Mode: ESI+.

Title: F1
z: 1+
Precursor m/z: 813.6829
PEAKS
795.8184 : 260
784.4537 : 189
783.5306 : 238
753.7071 : 121
689.7805 : 62
651.7622 : 75
618.8267 : 44
184.0511 : 999 C12H8O2+•
//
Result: Probably SM 42:2;O2, C47H93N2O6P, as [M+H]+. This scan alone may not settle the call. Confidence 0.75. Retention time: 23.8 min.

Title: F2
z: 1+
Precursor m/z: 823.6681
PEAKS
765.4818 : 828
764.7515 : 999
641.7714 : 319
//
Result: Ion formula C46H93N2NaO6P+; adduct and structure open. This scan alone may not settle the call. Some main peaks are unassigned, so the spectrum may be mixed. Retention time: 23.7 min.

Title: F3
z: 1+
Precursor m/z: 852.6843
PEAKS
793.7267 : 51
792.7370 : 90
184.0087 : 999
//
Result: Best ion formula, uncertain: C50H95NO7P+. This scan alone may not settle the call. Retention time: 24.0 min.

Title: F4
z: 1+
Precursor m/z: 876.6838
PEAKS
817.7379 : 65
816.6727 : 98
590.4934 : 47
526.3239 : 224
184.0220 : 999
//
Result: Best ion formula, uncertain: C52H95NO7P+. This scan alone may not settle the call. Retention time: 23.7 min.

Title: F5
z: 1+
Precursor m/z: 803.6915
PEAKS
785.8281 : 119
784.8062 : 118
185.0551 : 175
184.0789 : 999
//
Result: Best ion formula, uncertain: C46H94N2O6P+. The selected precursor is its M+2 isotope peak. Retention time: 23.9 min.

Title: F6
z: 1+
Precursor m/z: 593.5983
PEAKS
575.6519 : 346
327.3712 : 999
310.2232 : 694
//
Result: Best ion formula, uncertain: C38H77N2O2+. This scan alone may not settle the call. Some main peaks are unassigned, so the spectrum may be mixed. Retention time: 23.9 min.

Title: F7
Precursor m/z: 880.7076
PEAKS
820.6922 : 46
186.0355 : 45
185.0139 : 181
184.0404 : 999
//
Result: Tentatively the lipid PC O-44:5 (C52H96NO7P, [M+H]+). The selected precursor is its M+2 isotope peak. Confidence 0.50. Retention time: 23.9 min.

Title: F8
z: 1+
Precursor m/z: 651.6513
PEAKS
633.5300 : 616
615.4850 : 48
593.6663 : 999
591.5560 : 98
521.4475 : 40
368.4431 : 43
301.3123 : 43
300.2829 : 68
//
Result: Reads as inorganic or metal-containing ion. This scan alone may not settle the call. Confidence 0.78. Retention time: 24.0 min.

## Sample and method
Instrument: LTQ Velos ETD
Study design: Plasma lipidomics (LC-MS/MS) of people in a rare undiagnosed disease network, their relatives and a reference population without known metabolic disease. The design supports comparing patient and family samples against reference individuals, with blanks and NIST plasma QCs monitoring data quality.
Method: LC-MS/MS lipidomics positive mode
Run type: pooled QC
Project: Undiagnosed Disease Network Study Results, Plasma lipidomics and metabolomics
